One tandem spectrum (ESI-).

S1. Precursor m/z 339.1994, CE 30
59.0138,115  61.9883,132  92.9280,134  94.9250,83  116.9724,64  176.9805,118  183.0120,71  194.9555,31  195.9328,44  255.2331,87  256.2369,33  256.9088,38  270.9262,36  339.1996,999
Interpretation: By mass alone: 59.0138 C2H3O2-. No formula scored well. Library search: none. RT 13.3 min.

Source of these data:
Species: Homo sapiens
Acquired on: Thermo Q Exactive Orbitrap
Study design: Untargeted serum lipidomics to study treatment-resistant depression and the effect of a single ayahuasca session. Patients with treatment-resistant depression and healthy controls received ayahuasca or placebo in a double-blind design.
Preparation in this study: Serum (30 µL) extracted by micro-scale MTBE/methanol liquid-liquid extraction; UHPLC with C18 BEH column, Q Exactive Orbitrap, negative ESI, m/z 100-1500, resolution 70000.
Clinical group: treatment-resistant depression
Material: blood serum
Run details: treatment: D; sample source: Blood serum
Title: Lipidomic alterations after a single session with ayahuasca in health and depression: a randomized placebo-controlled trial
